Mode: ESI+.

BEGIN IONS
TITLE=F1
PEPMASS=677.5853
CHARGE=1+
81.070 6 C6H9+
95.086 5 C7H11+
115.087 100 C5H11N2O+
116.071 10 C5H10NO2+
359.306 4 C23H39N2O+
377.317 26 C23H41N2O2+
378.301 7 C23H40NO3+
395.328 15 C23H43N2O3+
522.525 9 C34H68NO2+
536.476 7
659.576 4 C41H75N2O4+ loss of H2O
677.583 31 C41H77N2O5+ (precursor)
END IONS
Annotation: Likely formula C41H76N2O5 ([M+H]+, ion C41H77N2O5+). Class: Carboxylic acids and derivatives. Estimated probability 0.90. Retention time: 6.2 min.
Candidates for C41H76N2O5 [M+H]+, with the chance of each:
CCCCCCCCC=CCCCCCCCC(=O)OC(C=CCCCCCCCC)CCCCCCC(=O)NC(CCCN)C(=O)O 0.06
CCCCCCCCC=CCCCCCCCC(=O)OC(CCCCCC=CCCCCCCCC)CC(=O)NC(CCCN)C(=O)O (in silico) 0.05
none of these 0.89

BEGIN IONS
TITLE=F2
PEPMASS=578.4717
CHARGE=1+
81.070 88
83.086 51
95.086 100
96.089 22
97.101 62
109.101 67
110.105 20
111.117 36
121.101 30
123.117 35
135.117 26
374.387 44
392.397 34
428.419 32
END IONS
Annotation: [M+H]+ of C32H64O8; a weak lead is CC(O)CCCCCCCCCCCCCCCCCCCCCC(O)CCOC1OC(CO)C(O)C(O)C1O or something close to it. The selected precursor is its M+1 isotope peak. Estimated probability 0.68. Retention time: 6.4 min.

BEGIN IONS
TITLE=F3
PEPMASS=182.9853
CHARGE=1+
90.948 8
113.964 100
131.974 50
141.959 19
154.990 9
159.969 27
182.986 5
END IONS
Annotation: Likely inorganic or metal-containing ion. Estimated probability 0.80. Retention time: 6.2 min.

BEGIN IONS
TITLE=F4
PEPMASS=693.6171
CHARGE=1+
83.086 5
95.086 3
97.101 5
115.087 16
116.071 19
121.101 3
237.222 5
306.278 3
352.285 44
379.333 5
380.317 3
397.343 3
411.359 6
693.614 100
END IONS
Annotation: Fragments with one fitting formula: 121.101 C9H13+, 116.071 C5H10NO2+, 115.087 C5H11N2O+, 97.101 C7H13+, 95.086 C7H11+, 83.086 C6H11+. Ranked ion formulas (unconfirmed): C42H81N2O5+ (97% of fragment height). Retention time: 6.4 min.

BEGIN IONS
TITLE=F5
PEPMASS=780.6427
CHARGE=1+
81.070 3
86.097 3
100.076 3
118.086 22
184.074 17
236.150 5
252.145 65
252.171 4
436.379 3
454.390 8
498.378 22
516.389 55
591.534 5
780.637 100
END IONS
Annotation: Fragments with one fitting formula: 118.086 C5H12NO2+, 81.070 C6H9+. Retention time: 6.4 min.

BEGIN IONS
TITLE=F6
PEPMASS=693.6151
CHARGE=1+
81.070 3 C6H9+
83.086 4 C6H11+
95.086 3 C7H11+
97.101 6 C7H13+
115.087 21 C5H11N2O+
116.071 22 C5H10NO2+
121.101 3 C9H13+
129.102 4 C6H13N2O+
237.221 3 C16H29O+
352.285 49 C21H38NO3+
379.333 5 C23H43N2O2+
380.316 3 C23H42NO3+
411.358 9 C24H47N2O3+
693.615 100 C42H81N2O5+ (precursor)
END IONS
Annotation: Best ion formula, uncertain: C42H81N2O5+. The call may need more than this one scan. Estimated probability 0.62. Retention time: 6.3 min.

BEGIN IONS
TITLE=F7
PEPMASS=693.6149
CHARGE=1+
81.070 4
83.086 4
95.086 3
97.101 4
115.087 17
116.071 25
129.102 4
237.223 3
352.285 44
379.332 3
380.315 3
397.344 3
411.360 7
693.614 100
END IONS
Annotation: Fragments with one fitting formula: 129.102 C6H13N2O+, 116.071 C5H10NO2+, 115.087 C5H11N2O+, 97.101 C7H13+, 95.086 C7H11+, 83.086 C6H11+, 81.070 C6H9+. Ranked ion formulas (unconfirmed): C42H81N2O5+ (100% of fragment height). Retention time: 6.4 min.

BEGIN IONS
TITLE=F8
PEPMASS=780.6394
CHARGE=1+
81.070 4 C6H9+
95.086 4 C7H11+
100.076 7 C5H10NO+
109.101 3 C8H13+
118.087 20 C5H12NO2+
184.073 17 C9H12O4+•
236.150 5 C10H22NO5+
252.144 65 C10H22NO6+
454.390 6 C27H52NO4+
498.380 23 C28H52NO6+
516.389 44 C28H54NO7+
544.919 3
591.532 7
780.637 100 C46H86NO8+ (precursor)
END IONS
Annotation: Best ion formula, uncertain: C46H86NO8+. Estimated probability 0.62. Retention time: 6.3 min.

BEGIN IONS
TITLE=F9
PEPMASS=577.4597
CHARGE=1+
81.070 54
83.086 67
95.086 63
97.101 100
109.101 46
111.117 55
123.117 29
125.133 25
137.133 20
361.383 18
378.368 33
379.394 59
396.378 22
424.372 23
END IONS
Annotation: Fragments with one fitting formula: 137.133 C10H17+, 125.133 C9H17+, 123.117 C9H15+, 111.117 C8H15+, 109.101 C8H13+, 97.101 C7H13+, 95.086 C7H11+, 83.086 C6H11+, 81.070 C6H9+. Retention time: 6.2 min.

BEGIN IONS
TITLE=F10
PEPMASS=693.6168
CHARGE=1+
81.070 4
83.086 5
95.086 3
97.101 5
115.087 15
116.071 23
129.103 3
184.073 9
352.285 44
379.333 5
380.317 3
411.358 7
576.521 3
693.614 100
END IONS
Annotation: Fragments with one fitting formula: 129.103 C6H13N2O+, 116.071 C5H10NO2+, 115.087 C5H11N2O+, 97.101 C7H13+, 95.086 C7H11+, 83.086 C6H11+, 81.070 C6H9+. Ranked ion formulas (unconfirmed): C42H81N2O5+ (97% of fragment height). Retention time: 6.2 min.

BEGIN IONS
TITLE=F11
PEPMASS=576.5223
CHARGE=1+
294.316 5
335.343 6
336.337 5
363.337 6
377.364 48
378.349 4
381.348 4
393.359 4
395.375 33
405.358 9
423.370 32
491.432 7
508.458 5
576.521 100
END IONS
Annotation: Precursor loses C5H8 to 508.458. Retention time: 6.5 min.

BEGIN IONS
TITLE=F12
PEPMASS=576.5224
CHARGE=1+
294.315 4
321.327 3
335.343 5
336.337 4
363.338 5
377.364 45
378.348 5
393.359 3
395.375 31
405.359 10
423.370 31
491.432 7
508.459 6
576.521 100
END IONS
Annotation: Precursor loses C5H8 to 508.459. Retention time: 6.4 min.

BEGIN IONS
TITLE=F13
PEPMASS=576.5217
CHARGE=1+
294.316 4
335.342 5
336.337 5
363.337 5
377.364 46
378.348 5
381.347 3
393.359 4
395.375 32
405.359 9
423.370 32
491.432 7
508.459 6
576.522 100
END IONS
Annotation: Precursor loses C5H8 to 508.459. Retention time: 6.3 min.

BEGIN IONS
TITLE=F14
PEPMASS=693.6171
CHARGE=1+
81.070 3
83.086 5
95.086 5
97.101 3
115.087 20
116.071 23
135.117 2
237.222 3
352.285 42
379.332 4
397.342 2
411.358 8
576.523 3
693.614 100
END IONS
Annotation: Fragments with one fitting formula: 135.117 C10H15+, 116.071 C5H10NO2+, 115.087 C5H11N2O+, 97.101 C7H13+, 95.086 C7H11+, 83.086 C6H11+, 81.070 C6H9+. Retention time: 6.3 min.

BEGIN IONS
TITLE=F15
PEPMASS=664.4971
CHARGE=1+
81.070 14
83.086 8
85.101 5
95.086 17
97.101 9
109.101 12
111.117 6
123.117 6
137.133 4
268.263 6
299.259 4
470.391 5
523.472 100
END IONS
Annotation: Fragments with one fitting formula: 123.117 C9H15+, 111.117 C8H15+, 109.101 C8H13+, 97.101 C7H13+, 95.086 C7H11+, 85.101 C6H13+, 83.086 C6H11+, 81.070 C6H9+. Ranked ion formulas (unconfirmed): C35H70NO10+ (90% of fragment height); C42H66NO5+ (94% of fragment height). Retention time: 6.3 min.

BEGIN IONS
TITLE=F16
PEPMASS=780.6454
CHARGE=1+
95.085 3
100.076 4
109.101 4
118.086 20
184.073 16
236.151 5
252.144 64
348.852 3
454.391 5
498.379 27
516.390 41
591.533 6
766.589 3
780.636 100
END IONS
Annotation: Fragments with one fitting formula: 118.086 C5H12NO2+, 109.101 C8H13+, 95.085 C7H11+. Retention time: 6.3 min.

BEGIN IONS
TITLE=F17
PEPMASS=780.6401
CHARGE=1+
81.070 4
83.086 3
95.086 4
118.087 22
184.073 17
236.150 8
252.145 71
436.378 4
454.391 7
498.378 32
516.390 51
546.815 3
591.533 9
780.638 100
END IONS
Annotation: Fragments with one fitting formula: 118.087 C5H12NO2+, 95.086 C7H11+, 81.070 C6H9+. Retention time: 6.3 min.

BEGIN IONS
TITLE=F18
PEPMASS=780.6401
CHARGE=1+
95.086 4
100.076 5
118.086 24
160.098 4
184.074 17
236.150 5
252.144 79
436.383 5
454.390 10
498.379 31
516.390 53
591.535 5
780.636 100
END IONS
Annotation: Fragments with one fitting formula: 118.086 C5H12NO2+, 100.076 C5H10NO+, 95.086 C7H11+. Retention time: 6.4 min.

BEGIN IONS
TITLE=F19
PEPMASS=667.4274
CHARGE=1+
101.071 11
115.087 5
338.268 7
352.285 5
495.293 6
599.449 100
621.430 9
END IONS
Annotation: Fragments with one fitting formula: 115.087 C5H11N2O+, 101.071 C4H9N2O+. Retention time: 6.1 min.

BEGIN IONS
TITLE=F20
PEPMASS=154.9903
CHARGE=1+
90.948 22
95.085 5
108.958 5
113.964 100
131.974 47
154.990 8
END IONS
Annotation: Probably not a sample metabolite as such: iron adduct ion, FeC4H7N2O+. Estimated probability 0.92. Retention time: 6.3 min.

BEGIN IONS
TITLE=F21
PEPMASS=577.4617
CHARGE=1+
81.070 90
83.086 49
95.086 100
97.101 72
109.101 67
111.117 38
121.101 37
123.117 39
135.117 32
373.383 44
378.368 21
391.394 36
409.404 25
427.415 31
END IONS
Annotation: Ranked ion formulas (unconfirmed): C39H61O3+ (93% of fragment height). If C39H61O3+: fragments: 427.415 C27H55O3+, 409.404 C27H53O2+, 391.394 C27H51O+, 373.383 C27H49+, 135.117 C10H15+, 123.117 C9H15+, 121.101 C9H13+, 111.117 C8H15+, 109.101 C8H13+, 97.101 C7H13+, 95.086 C7H11+, 83.086 C6H11+, 81.070 C6H9+. Retention time: 6.4 min.

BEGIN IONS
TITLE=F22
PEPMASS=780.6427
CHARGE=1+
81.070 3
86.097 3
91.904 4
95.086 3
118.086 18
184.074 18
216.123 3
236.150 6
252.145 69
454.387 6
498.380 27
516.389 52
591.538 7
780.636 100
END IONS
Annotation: Fragments with one fitting formula: 118.086 C5H12NO2+, 81.070 C6H9+. Retention time: 6.5 min.

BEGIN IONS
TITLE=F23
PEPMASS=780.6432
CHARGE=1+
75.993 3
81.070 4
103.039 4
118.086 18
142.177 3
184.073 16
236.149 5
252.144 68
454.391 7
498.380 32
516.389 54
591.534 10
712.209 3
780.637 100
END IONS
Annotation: Fragments with one fitting formula: 118.086 C5H12NO2+, 103.039 C4H7O3+, 81.070 C6H9+. Retention time: 6.2 min.

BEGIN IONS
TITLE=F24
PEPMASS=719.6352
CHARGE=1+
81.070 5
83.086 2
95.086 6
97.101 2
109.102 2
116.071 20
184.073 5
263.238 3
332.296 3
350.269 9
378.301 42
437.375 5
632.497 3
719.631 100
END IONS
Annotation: Fragments with one fitting formula: 116.071 C5H10NO2+, 109.102 C8H13+, 97.101 C7H13+, 95.086 C7H11+, 83.086 C6H11+, 81.070 C6H9+. Retention time: 6.2 min.

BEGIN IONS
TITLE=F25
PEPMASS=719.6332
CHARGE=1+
81.070 5 C6H9+
83.086 2 C6H11+
95.085 6 C7H11+
97.102 2 C7H13+
109.101 3 C8H13+
116.071 21 C5H10NO2+
123.117 2 C9H15+
184.074 6 C9H12O4+•
350.269 9 C21H36NO3+
378.301 44 C23H40NO3+
437.375 6 C26H49N2O3+
632.494 4
719.631 100 C44H83N2O5+ (precursor)
END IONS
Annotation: Best ion formula, uncertain: C44H83N2O5+. Estimated probability 0.52. Retention time: 6.3 min.

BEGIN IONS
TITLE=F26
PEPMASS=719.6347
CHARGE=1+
81.070 5 C6H9+
83.086 2 C6H11+
88.076 2 C4H10NO+
95.086 5 C7H11+
97.101 2 C7H13+
109.102 3 C8H13+
116.071 24 C5H10NO2+
184.074 4
263.238 2 C18H31O+
350.269 9 C21H36NO3+
378.301 42 C23H40NO3+
437.374 7 C26H49N2O3+
632.493 6
719.632 100 C44H83N2O5+ (precursor)
END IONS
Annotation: Best ion formula, uncertain: C44H83N2O5+. Estimated probability 0.52. Retention time: 6.4 min.

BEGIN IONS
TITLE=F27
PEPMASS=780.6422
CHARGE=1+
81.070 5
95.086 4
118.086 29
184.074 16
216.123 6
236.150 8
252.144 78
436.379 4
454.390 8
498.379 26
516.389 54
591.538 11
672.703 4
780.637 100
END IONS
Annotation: Fragments with one fitting formula: 118.086 C5H12NO2+, 95.086 C7H11+, 81.070 C6H9+. Retention time: 6.3 min.

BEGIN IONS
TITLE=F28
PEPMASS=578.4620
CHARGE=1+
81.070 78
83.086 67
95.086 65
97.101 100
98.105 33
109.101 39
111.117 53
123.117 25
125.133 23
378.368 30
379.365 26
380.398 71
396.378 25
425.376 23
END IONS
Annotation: Fragments with one fitting formula: 125.133 C9H17+, 123.117 C9H15+, 111.117 C8H15+, 109.101 C8H13+, 97.101 C7H13+, 95.086 C7H11+, 83.086 C6H11+, 81.070 C6H9+. Retention time: 6.2 min.

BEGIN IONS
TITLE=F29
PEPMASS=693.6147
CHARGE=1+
83.086 4 C6H11+
95.086 2 C7H11+
97.101 6 C7H13+
109.101 3 C8H13+
115.087 17 C5H11N2O+
116.071 24 C5H10NO2+
129.102 3 C6H13N2O+
306.280 2 C20H36NO+
352.285 50 C21H38NO3+
379.332 3 C23H43N2O2+
380.315 2 C23H42NO3+
397.343 4 C23H45N2O3+
411.358 9 C24H47N2O3+
693.614 100 C42H81N2O5+ (precursor)
END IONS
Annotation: Best ion formula, uncertain: C42H81N2O5+. The call may need more than this one scan. Estimated probability 0.63. Retention time: 6.4 min.

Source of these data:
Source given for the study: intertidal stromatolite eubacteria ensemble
Acquired on: Q Exactive
Preparation in this study: Stromatolite extracts and Combiflash C18 fractions analysed by LC-MS/MS on a Q Exactive.
Flag: 10
Material: stromatolite
Setting: intertidal pool
Study: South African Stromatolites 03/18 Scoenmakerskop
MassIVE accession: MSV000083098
